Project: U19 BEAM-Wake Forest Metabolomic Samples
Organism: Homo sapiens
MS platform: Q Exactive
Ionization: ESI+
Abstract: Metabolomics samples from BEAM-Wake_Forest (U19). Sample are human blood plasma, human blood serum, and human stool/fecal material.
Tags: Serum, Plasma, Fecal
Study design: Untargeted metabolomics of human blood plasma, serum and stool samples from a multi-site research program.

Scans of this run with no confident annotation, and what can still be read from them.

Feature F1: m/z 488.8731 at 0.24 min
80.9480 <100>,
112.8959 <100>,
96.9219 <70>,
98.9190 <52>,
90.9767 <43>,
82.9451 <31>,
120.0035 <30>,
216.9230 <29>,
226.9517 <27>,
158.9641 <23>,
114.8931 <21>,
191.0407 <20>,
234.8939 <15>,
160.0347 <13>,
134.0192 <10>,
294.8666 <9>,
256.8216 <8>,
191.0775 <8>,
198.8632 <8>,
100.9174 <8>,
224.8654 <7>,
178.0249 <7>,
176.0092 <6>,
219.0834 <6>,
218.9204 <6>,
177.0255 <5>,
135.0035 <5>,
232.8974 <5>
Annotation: Reads as inorganic or metal-containing ion. (p = 0.80)

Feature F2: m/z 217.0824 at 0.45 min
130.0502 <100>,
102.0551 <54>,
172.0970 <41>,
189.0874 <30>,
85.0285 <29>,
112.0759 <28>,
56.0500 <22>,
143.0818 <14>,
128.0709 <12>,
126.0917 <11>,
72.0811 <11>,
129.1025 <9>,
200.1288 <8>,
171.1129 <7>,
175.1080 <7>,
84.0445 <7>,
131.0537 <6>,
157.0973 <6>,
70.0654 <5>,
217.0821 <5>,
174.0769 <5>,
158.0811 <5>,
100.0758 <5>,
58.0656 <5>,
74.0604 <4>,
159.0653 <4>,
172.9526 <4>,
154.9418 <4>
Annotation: Best ion formula, uncertain: C8H13N2O5+. (p = 0.84).
Fragment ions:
217.0821: precursor
189.0874: C7H13N2O4+ loss of CO
174.0769: C7H12NO4+ loss of HNCO
159.0653: C7H11O4+ loss of CH2N2O
158.0811: C7H12NO3+ loss of CHNO2
143.0818: C6H11N2O2+ loss of C2H2O3
130.0502: C5H8NO3+ loss of C3H5NO2
129.1025: C6H13N2O+ loss of C2O4
128.0709: C6H10NO2+ loss of C2H3NO3
126.0917: C7H12NO+ loss of CHNO4
112.0759: C6H10NO+
102.0551: C4H8NO2+
100.0758: C5H10NO+
85.0285: C4H5O2+
84.0445: C4H6NO+
74.0604: C3H8NO+
72.0811: C4H10N+
70.0654: C4H8N+
58.0656: C3H8N+
56.0500: C3H6N+

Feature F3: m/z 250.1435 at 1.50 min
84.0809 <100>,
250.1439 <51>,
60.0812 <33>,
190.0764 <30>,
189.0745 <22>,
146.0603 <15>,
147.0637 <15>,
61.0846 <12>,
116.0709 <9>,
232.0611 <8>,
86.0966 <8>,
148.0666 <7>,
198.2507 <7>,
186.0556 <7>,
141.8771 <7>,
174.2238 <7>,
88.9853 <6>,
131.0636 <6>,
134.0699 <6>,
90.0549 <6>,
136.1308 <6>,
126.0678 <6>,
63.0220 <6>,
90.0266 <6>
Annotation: By mass alone: 116.0709 C5H10NO2+, 90.0549 C3H8NO2+, 86.0966 C5H12N+, 84.0809 C5H10N+, 60.0812 C3H10N+. Ranked ion formulas (unconfirmed): C14H20NO3+ (39% of fragment height). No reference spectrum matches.

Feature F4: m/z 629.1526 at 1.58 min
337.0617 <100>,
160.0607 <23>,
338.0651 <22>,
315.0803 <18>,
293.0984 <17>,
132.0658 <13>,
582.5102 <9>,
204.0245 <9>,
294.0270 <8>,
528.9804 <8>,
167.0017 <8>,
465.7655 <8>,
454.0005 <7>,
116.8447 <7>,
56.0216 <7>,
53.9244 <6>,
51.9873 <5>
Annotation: By mass alone: 160.0607 C6H10NO4+, 132.0658 C5H10NO3+. No confident formula. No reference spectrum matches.

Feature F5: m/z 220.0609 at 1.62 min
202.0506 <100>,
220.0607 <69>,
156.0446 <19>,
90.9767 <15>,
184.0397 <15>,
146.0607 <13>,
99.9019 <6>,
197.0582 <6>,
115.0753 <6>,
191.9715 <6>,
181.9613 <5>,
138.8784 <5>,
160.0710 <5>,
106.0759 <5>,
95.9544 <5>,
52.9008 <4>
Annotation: Mass differences fit H2O to 202.0506, 2 H2O to 184.0397, CH2O2 + H2O to 156.0446, C2H2O3 to 146.0607. Ranked ion formulas (unconfirmed): C11H10NO4+ (45% of fragment height). The first would be C11H9NO4 as [M+H]+. Assuming C11H10NO4+: fragment formulas: 202.0506 C11H8NO3+, 184.0397 C11H6NO2+, 156.0446 C10H6NO+, 146.0607 C9H8NO+. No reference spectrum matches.

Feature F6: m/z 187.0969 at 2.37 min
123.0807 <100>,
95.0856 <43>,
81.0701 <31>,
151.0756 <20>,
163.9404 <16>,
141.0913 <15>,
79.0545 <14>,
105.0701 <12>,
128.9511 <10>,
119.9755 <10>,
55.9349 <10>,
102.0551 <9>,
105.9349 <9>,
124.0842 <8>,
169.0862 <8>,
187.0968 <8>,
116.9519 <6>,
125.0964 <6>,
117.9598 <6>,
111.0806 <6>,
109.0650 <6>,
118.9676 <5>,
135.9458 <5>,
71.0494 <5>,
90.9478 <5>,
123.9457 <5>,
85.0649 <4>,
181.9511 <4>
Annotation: Ion C9H15O4+, likely [M+H]+ of C9H14O4; structure open. (p = 0.81).
Fragment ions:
187.0968: precursor
169.0862: C9H13O3+ loss of H2O
151.0756: C9H11O2+ loss of 2 H2O
141.0913: C8H13O2+ loss of CH2O2
125.0964: C8H13O+ loss of CH2O3
123.0807: C8H11O+ loss of CH2O2 + H2O
111.0806: C7H11O+ loss of C2H4O3
109.0650: C7H9O+ loss of C2H6O3
105.0701: C8H9+ loss of CH6O4
95.0856: C7H11+ loss of C2H4O4
81.0701: C6H9+
79.0545: C6H7+
71.0494: C4H7O+

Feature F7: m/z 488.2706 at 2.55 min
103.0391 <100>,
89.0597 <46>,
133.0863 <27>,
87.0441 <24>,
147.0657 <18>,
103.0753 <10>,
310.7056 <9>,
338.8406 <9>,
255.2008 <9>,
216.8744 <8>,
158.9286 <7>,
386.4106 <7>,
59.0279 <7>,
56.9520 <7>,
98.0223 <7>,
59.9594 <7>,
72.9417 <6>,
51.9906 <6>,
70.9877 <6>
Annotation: Ion C20H42NO12+, likely [M+NH4]+ of C20H38O12; structure open. Class: Carboxylic acids and derivatives. A better scan would help confirm this. (p = 0.84).
Fragment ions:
147.0657: C6H11O4+
133.0863: C6H13O3+
103.0753: C5H11O2+
103.0391: C4H7O3+
89.0597: C4H9O2+
87.0441: C4H7O2+
Chance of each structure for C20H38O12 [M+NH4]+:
12% CCOC(=O)COCCOCCOCCOCCOCCOCCOCCOCC(=O)O (in silico)
10% COC(=O)CCOCCOCCOCCOCCOCCOCCOCCOCC(=O)O
3% COC(=O)COCCOCCOCCOCCOCCOCCOCCOCC(=O)OC
3% CC(=O)OCCOCCOCCOCCOCCOCCOCCOCCOCC(=O)O
72% something else

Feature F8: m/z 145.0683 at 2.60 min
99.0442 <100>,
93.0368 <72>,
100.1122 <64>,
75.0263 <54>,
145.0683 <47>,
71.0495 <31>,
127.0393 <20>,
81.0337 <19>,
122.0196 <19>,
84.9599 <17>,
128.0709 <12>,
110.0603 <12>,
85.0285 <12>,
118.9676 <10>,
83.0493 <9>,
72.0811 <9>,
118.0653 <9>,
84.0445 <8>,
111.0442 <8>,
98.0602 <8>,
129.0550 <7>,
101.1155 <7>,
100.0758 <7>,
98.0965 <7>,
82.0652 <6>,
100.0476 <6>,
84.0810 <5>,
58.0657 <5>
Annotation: By mass alone: 84.0810 C5H10N+, 83.0493 C5H7O+, 82.0652 C5H8N+, 72.0811 C4H10N+, 71.0495 C4H7O+. No confident formula. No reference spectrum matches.

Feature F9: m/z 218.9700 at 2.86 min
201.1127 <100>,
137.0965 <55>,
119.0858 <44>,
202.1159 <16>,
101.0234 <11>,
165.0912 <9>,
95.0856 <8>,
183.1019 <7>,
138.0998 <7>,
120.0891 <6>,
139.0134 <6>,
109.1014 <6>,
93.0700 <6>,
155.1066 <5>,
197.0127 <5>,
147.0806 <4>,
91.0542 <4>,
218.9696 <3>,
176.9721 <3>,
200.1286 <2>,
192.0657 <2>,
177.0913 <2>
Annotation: No confident formula. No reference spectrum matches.

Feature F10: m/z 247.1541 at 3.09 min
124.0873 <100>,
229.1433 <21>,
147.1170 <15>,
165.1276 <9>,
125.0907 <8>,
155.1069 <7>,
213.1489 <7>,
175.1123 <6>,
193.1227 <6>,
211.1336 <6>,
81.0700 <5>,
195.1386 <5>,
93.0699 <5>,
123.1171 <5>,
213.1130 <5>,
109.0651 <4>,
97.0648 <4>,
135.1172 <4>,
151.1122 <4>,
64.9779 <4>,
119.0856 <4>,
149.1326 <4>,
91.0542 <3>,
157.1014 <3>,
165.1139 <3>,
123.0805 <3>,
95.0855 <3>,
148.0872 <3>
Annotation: Ion C12H23O5+, likely [M+H]+ of C12H22O5; structure open.

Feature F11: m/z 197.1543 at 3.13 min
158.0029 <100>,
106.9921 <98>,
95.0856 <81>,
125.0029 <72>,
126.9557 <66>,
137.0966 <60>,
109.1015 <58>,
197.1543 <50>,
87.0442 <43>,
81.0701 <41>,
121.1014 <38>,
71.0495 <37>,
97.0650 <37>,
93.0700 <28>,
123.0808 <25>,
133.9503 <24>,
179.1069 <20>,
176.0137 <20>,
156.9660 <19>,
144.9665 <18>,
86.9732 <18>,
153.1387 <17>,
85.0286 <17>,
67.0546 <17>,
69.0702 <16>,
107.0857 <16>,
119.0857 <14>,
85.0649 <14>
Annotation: Best ion formula, uncertain: C12H21O2+. (p = 0.82).
Fragment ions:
197.1543: precursor
137.0966: C9H13O+ loss of C3H8O
123.0808: C8H11O+ loss of C4H10O
121.1014: C9H13+ loss of C3H8O2
119.0857: C9H11+ loss of C3H10O2
109.1015: C8H13+ loss of C4H8O2
107.0857: C8H11+ loss of C4H10O2
97.0650: C6H9O+
95.0856: C7H11+
93.0700: C7H9+
87.0442: C4H7O2+
85.0649: C5H9O+
85.0286: C4H5O2+
81.0701: C6H9+
71.0495: C4H7O+
69.0702: C5H9+
67.0546: C5H7+

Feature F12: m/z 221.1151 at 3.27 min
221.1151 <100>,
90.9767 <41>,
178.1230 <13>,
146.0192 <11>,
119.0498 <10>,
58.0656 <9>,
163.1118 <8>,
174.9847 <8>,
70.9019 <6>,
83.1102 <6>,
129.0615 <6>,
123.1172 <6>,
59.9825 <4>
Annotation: Composition C11H18NaO3+; not identified further. This ion alone may not settle the call.

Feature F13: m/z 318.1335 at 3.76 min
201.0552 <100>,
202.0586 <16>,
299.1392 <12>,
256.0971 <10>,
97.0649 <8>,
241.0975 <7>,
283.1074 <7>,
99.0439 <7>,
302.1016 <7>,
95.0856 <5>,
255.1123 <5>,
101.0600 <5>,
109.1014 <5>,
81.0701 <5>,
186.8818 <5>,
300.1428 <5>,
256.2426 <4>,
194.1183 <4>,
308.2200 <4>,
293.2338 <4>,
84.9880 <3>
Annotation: Ion C17H20NO5+, likely [M+H]+ of C17H19NO5; structure open. A better scan would help confirm this. (p = 0.82).
Fragment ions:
256.0971: C15H14NO3+ loss of C2H6O2
201.0552: C12H9O3+
194.1183: C11H16NO2+
109.1014: C8H13+
101.0600: C5H9O2+
99.0439: C5H7O2+
97.0649: C6H9O+
95.0856: C7H11+
81.0701: C6H9+

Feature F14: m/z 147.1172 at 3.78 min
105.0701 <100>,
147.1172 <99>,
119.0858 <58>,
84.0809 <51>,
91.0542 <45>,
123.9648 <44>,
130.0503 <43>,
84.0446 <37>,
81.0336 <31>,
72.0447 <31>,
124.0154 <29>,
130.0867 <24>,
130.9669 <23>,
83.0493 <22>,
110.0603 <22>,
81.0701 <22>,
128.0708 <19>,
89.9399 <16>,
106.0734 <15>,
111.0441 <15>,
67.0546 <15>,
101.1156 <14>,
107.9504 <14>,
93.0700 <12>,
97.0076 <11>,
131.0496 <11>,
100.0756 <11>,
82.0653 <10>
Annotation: Mass differences fit C2H4 to 119.0858, C3H6 to 105.0701, C4H8 to 91.0542. By mass alone: 119.0858 C9H11+, 105.0701 C8H9+, 93.0700 C7H9+, 91.0542 C7H7+, 81.0701 C6H9+, 67.0546 C5H7+. No confident formula. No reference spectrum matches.

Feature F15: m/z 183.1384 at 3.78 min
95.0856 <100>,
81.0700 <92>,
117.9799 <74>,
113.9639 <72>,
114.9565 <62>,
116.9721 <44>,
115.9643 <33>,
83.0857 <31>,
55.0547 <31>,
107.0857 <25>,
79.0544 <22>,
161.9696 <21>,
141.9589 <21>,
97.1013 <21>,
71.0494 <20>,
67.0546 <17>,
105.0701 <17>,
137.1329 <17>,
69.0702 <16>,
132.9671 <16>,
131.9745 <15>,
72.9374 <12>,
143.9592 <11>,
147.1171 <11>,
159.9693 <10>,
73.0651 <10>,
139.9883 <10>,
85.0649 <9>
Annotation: Ion C11H19O2+, likely [M+H]+ of C11H18O2; structure open. (p = 0.74).
Fragment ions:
147.1171: C11H15+ loss of 2 H2O
137.1329: C10H17+ loss of CH2O2
107.0857: C8H11+ loss of C3H8O2
105.0701: C8H9+ loss of C3H10O2
97.1013: C7H13+ loss of C4H6O2
95.0856: C7H11+ loss of C4H8O2
85.0649: C5H9O+ loss of C6H10O
83.0857: C6H11+
81.0700: C6H9+
79.0544: C6H7+
73.0651: C4H9O+
71.0494: C4H7O+
69.0702: C5H9+
67.0546: C5H7+
55.0547: C4H7+
Chance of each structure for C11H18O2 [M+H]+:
8% Linalyl formate, C=CC(C)(CCC=C(C)C)OC=O
3% CC(C)=CC1C(COC=O)C1(C)C
89% something else
